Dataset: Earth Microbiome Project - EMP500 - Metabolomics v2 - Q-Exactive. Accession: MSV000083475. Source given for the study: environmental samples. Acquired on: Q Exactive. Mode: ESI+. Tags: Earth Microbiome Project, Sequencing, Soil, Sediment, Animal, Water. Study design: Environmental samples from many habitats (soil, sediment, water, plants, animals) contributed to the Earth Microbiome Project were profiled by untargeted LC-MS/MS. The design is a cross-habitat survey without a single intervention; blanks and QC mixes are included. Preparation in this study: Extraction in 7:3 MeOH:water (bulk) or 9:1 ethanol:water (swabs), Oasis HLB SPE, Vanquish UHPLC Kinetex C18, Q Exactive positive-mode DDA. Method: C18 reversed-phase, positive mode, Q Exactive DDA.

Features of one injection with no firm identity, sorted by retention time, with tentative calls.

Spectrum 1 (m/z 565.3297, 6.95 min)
strong (>30%): 122.027 [C3H8NO2S+] 130.050 [C5H8NO3+]
medium (5-30%): 69.070 [C5H9+] 81.070 [C6H9+] 84.045 [C4H6NO+] 95.086 [C7H11+] 102.055 [C4H8NO2+] 109.101 [C8H13+] 121.101 [C9H13+] 135.117 [C10H15+] 142.032 [C6H8NOS+] 149.133 [C11H17+] 172.060 [C7H10NO4+] 188.038 [C7H10NO3S+] 233.059 259.092 [C10H15N2O6+] 275.069 293.080
Annotation: C30H49N2O6S+; most likely C30H48N2O6S as [M+H]+. No structure assigned.
Ranked candidates for C30H48N2O6S [M+H]+: CC(=O)NC(CCC(=O)NC(CSCC=C(C)CCC=C(C)CCC=C(C)CCC=C(C)C)C(=O)O)C(=O)O (in silico) (0.16) | something else (0.84)

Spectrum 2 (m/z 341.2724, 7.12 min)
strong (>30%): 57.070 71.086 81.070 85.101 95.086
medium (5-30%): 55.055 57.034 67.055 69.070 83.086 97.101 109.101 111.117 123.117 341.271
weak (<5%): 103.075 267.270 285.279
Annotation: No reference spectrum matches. No formula scored well. Low-mass fragments fit 123.117 C9H15+, 111.117 C8H15+, 109.101 C8H13+, 97.101 C7H13+, 95.086 C7H11+, 85.101 C6H13+, 83.086 C6H11+, 81.070 C6H9+, 71.086 C5H11+, 69.070 C5H9+, 67.055 C5H7+, 57.070 C4H9+, 57.034 C3H5O+, 55.055 C4H7+.

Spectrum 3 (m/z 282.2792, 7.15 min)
strong (>30%): 238.253 [C16H32N+ loss of C2H4O] 282.279 [C18H36NO+ precursor]
medium (5-30%): 57.070 [C4H9+] 69.070 [C5H9+] 69.086 93.070 [C7H9+ loss of C11H27NO] 93.091 247.970 251.112 252.124
Annotation: C18H36NO+; most likely C18H35NO as [M+H]+. No structure assigned.

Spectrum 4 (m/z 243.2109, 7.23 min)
strong (>30%): 243.211 [C18H27+ precursor]
medium (5-30%): 95.086 [C7H11+ loss of C11H16] 109.101 [C8H13+ loss of C10H14] 121.101 [C9H13+ loss of C9H14] 131.085 [C10H11+ loss of C8H16] 133.101 [C10H13+ loss of C8H14] 135.117 [C10H15+ loss of C8H12] 145.101 [C11H13+ loss of C7H14] 147.117 [C11H15+ loss of C7H12] 159.116 [C12H15+ loss of C6H12] 161.132 [C12H17+ loss of C6H10] 173.132 [C13H17+ loss of C5H10] 187.148 [C14H19+ loss of C4H8] 214.099 221.107 228.115 229.121 236.128
Annotation: Best ion formula, uncertain: C18H27+.

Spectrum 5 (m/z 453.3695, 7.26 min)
strong (>30%): 84.081 [C5H10N+]
medium (5-30%): 62.982 81.070 [C6H9+] 85.028 [C4H5O2+] 124.938 126.091 [C7H12NO+] 129.102 [C6H13N2O+] 156.964 189.123 [C8H17N2O3+] 237.885 348.326 [C23H42NO+ loss of C3H7NO3] 390.318 407.193 421.210
weak (<5%): 88.120
Annotation: C26H49N2O4+; most likely C26H48N2O4 as [M+H]+. No structure assigned.

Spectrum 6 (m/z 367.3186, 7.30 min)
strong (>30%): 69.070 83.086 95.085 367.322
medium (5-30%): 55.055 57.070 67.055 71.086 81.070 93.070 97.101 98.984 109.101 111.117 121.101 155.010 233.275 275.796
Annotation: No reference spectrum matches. No formula scored well. Low-mass fragments fit 121.101 C9H13+, 111.117 C8H15+, 109.101 C8H13+, 97.101 C7H13+, 95.085 C7H11+, 93.070 C7H9+, 83.086 C6H11+, 81.070 C6H9+, 71.086 C5H11+, 69.070 C5H9+, 67.055 C5H7+, 55.055 C4H7+.

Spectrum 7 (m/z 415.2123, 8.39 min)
strong (>30%): 119.086 [C9H11+] 253.195 [C19H25+ loss of C5H6O6] 271.206 [C19H27O+ loss of C5H4O5]
medium (5-30%): 69.070 [C5H9+] 97.065 [C6H9O+] 109.101 [C8H13+] 121.101 [C9H13+] 133.101 [C10H13+] 145.101 [C11H13+] 147.117 [C11H15+] 157.101 [C12H13+] 159.117 [C12H15+] 171.117 [C13H15+] 175.111 [C12H15O+]
weak (<5%): 107.085 [C8H11+] 173.133 [C13H17+] 211.148 [C16H19+] 283.243 [C21H31+ loss of C3O6]
Annotation: Best ion formula, uncertain: C24H31O6+.

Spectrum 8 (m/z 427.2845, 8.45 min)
strong (>30%): 109.101 [C8H13+] 161.132 [C12H17+] 207.138 [C13H19O2+]
medium (5-30%): 69.070 [C5H9+] 81.070 [C6H9+] 93.070 [C7H9+] 95.085 [C7H11+] 105.070 [C8H9+] 107.086 [C8H11+] 119.086 [C9H11+] 121.101 [C9H13+] 123.117 [C9H15+] 133.101 [C10H13+] 135.117 [C10H15+] 147.117 [C11H15+] 157.101 [C12H13+] 159.117 [C12H15+] 253.195 [C19H25+ loss of C8H14O4]
Annotation: Best ion formula, uncertain: C27H39O4+. This scan alone may not settle the call.

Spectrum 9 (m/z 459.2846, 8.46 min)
strong (>30%): 459.286 [C22H45NaO6P+ precursor]
medium (5-30%): 82.983 134.982 [CH5NaO4P+] 191.008 [C4H9NaO5P+] 282.718 308.317
Annotation: Best ion formula, uncertain: C22H45NaO6P+.
Ranked candidates for C22H45O6P [M+Na]+: 2-[2-[(Z)-octadec-9-enoxy]ethoxy]ethyl dihydrogen phosphate, CCCCCCCCC=CCCCCCCCCOCCOCCOP(=O)(O)O (0.22) | CCCCCCCCC=CCCCCCCCCOCC(COP(=O)(O)O)OC (0.04) | something else (0.74)

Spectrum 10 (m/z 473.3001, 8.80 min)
strong (>30%): 473.301 [C23H47NaO6P+ precursor]
medium (5-30%): 64.978 148.997 [C2H7NaO4P+] 200.952 205.024 [C5H11NaO5P+] 365.303 [C21H42NaO3+ loss of C2H5O3P]
Annotation: Best ion formula, uncertain: C23H47NaO6P+.

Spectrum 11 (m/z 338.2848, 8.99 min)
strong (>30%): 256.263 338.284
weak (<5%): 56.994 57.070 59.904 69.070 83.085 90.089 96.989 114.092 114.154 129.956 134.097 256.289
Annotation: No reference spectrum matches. No formula scored well. Low-mass fragments fit 134.097 C9H12N+, 83.085 C6H11+, 69.070 C5H9+, 57.070 C4H9+.

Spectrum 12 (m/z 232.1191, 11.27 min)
strong (>30%): 83.060 [C4H7N2+ loss of C7H7N3O] 150.066 [C7H8N3O+ loss of C4H6N2]
medium (5-30%): 66.093 76.048 107.060 [C6H7N2+ loss of C5H7N3O] 148.086 [C8H10N3+ loss of C3H4N2O] 189.184 232.120 [C11H14N5O+ precursor]
Annotation: Best ion formula, uncertain: C11H14N5O+. This spectrum alone may not be enough to confirm it.
